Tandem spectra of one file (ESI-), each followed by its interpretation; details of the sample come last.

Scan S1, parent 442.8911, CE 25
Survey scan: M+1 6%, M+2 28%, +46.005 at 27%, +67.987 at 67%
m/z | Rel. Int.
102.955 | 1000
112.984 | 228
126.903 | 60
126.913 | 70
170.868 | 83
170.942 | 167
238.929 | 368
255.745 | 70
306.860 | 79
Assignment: Likely inorganic or metal-containing ion. Estimated probability 0.80. Elutes at 855 s.

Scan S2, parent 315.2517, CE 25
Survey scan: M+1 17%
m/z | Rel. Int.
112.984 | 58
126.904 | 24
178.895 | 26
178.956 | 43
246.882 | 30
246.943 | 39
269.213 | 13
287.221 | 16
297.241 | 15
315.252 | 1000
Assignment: Neutral losses: H2O to 297.241, C2H4 to 287.221. Formula: undetermined. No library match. Elutes at 854 s.

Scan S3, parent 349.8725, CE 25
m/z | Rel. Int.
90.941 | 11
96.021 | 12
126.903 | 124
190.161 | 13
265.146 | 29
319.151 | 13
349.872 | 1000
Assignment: Likely inorganic or metal-containing ion. This scan alone may not settle the call. Estimated probability 0.78. Elutes at 853 s.

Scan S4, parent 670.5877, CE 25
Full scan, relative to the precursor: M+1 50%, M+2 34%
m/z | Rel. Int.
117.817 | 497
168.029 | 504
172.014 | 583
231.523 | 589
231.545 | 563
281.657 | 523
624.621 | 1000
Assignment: Ion formula probably C41H81ClNO3-. This ion alone may not settle the call. Some main peaks are unassigned, so the spectrum may be mixed. Elutes at 851 s.

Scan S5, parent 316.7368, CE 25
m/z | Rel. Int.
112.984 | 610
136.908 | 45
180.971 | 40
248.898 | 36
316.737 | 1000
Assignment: Likely inorganic or metal-containing ion. Estimated probability 0.80. The spectrum may be mixed. Elutes at 855 s.

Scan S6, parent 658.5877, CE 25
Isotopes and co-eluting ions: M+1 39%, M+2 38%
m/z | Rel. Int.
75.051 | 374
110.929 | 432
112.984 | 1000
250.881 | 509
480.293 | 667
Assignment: Likely inorganic or metal-containing ion. Estimated probability 0.65. Elutes at 855 s.

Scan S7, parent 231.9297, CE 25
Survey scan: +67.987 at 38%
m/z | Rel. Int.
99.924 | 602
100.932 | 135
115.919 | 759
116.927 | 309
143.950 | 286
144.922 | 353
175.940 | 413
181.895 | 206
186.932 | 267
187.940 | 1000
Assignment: Likely inorganic or metal-containing ion. Estimated probability 0.80. Elutes at 855 s.

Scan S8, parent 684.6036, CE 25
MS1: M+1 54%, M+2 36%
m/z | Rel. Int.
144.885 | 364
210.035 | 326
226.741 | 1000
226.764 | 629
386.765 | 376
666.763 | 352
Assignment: Likely inorganic or metal-containing ion. Estimated probability 0.65. Elutes at 851 s.

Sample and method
Source: Mus musculus
Mass spectrometer: Thermo Q Exactive Plus Orbitrap
Run details: treatment: high-fat diet; material: liver; genotype: wild type; time: 16 weeks; method: negative mode, reversed phase C18
Data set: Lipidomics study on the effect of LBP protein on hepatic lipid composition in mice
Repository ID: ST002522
